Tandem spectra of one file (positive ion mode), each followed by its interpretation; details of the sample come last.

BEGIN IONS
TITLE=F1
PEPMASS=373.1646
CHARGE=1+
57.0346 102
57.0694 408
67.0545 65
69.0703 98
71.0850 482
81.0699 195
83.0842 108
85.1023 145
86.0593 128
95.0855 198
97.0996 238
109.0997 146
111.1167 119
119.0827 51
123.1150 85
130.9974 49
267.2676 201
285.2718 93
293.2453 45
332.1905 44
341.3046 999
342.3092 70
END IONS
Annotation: By mass alone: 111.1167 C8H15+, 95.0855 C7H11+, 86.0593 C4H8NO+, 81.0699 C6H9+, 71.0850 C5H11+, 69.0703 C5H9+, 67.0545 C5H7+, 57.0694 C4H9+. Retention time: 6.8 min.

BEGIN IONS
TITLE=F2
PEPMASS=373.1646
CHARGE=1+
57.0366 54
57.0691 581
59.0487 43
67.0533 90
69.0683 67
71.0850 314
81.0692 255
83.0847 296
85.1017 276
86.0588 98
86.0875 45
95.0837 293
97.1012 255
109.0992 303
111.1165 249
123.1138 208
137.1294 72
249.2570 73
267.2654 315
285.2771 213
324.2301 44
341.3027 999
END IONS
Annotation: By mass alone: 111.1165 C8H15+, 97.1012 C7H13+, 85.1017 C6H13+, 83.0847 C6H11+, 81.0692 C6H9+, 71.0850 C5H11+, 67.0533 C5H7+, 57.0691 C4H9+. Retention time: 6.7 min.

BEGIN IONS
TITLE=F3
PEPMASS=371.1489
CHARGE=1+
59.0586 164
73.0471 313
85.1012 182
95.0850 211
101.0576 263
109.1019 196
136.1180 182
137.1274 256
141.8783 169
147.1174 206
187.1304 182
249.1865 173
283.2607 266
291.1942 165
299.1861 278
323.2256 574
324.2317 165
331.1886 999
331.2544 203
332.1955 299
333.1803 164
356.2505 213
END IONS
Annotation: By mass alone: 147.1174 C11H15+, 95.0850 C7H11+, 85.1012 C6H13+. Retention time: 6.7 min.

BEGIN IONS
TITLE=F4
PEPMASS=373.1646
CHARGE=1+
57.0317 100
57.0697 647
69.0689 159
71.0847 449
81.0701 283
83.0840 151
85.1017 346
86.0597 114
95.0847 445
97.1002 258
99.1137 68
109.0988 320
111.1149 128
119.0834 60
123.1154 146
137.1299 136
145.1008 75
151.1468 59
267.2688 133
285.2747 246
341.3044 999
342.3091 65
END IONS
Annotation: By mass alone: 145.1008 C11H13+, 97.1002 C7H13+, 95.0847 C7H11+, 86.0597 C4H8NO+, 85.1017 C6H13+, 81.0701 C6H9+, 71.0847 C5H11+, 69.0689 C5H9+, 57.0697 C4H9+. Retention time: 6.8 min.

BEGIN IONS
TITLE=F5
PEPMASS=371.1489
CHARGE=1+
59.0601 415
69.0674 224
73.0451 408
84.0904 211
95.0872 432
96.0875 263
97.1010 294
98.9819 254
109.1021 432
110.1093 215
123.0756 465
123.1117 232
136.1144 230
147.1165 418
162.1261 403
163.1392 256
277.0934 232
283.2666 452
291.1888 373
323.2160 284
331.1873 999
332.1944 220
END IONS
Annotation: By mass alone: 147.1165 C11H15+, 97.1010 C7H13+, 59.0601 C2H7N2+. Retention time: 6.9 min.

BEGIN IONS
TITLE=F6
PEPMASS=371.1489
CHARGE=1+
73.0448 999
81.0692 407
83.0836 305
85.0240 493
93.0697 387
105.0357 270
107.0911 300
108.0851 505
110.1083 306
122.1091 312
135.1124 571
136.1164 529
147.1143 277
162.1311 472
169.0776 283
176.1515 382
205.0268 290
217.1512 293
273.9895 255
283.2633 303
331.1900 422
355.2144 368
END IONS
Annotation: By mass alone: 135.1124 C5H15N2O2+, 93.0697 C7H9+, 81.0692 C6H9+. Retention time: 6.9 min.

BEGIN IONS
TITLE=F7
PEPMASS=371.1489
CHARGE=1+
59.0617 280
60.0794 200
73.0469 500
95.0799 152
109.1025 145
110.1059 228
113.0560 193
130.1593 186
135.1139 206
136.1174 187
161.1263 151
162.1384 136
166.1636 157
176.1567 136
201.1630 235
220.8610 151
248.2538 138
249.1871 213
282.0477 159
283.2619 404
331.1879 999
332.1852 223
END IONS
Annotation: By mass alone: 130.1593 C8H20N+. Retention time: 6.8 min.

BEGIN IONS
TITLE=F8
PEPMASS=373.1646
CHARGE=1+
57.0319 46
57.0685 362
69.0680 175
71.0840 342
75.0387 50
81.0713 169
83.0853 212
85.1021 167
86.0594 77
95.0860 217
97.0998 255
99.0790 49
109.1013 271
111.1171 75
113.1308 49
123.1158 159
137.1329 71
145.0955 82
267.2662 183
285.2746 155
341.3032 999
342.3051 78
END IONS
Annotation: By mass alone: 137.1329 C10H17+, 123.1158 C9H15+, 111.1171 C8H15+, 109.1013 C8H13+, 95.0860 C7H11+, 86.0594 C4H8NO+, 83.0853 C6H11+. Retention time: 6.9 min.

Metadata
Organism: Homo sapiens
Acquired on: 6520 Quadrupole Time-of-Flight LC/MS
Study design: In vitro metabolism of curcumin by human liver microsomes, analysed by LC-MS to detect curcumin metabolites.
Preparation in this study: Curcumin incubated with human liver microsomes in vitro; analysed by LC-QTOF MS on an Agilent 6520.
Run details: setting: in vitro incubation; treatment: curcumin; material: human liver microsomes
Study: curcumin metabolite by human liver microsomes in vitro
